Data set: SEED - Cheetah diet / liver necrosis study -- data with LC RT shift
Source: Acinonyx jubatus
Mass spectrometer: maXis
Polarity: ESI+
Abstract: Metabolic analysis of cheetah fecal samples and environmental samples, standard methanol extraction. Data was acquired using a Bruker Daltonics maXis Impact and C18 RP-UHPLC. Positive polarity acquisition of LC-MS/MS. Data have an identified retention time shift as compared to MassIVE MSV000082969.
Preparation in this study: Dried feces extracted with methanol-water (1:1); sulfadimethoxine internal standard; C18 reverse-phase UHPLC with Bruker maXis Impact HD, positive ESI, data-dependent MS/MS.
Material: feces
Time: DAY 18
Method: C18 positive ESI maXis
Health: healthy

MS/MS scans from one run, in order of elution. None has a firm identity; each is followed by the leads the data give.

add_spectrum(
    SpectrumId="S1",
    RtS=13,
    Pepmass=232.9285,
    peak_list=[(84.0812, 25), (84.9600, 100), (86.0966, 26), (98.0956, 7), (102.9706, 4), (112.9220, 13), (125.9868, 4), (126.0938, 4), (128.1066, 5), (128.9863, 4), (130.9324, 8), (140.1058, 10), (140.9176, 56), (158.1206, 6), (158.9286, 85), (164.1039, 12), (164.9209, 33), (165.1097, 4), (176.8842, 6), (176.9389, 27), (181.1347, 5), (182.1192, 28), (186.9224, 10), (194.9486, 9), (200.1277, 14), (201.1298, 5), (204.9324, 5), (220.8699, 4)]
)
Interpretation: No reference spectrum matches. No confident formula. Neutral losses: CH2O2 to 186.9224, C2H2O3 to 158.9286.

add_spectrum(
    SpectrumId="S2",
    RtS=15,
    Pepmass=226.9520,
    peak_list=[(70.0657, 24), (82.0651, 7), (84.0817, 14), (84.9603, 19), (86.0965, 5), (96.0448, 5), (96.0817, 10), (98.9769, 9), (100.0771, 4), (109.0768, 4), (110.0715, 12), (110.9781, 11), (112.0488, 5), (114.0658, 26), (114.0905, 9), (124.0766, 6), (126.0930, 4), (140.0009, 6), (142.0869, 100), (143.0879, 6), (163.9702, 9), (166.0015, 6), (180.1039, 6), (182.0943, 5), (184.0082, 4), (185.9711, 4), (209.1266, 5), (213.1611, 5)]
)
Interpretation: Reads as inorganic or metal-containing ion. This scan alone may not settle the call.

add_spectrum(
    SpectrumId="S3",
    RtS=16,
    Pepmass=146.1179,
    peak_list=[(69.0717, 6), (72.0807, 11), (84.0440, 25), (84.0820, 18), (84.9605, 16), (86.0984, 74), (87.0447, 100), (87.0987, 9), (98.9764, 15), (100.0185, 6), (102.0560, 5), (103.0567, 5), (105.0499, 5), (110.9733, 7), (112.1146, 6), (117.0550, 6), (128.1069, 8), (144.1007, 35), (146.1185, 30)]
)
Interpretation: Composition C7H16NO2+; not identified further. This scan alone may not settle the call.
Peak formulas, by exact mass: 72.0807 C4H10N+ loss of C3H6O2; 84.0440 C4H6NO+ loss of C3H10O; 84.0820 C5H10N+ loss of C2H6O2; 87.0447 C4H7O2+ loss of C3H9N; 102.0560 C4H8NO2+ loss of C3H8; 128.1069 C7H14NO+ loss of H2O; 146.1185 C7H16NO2+ precursor
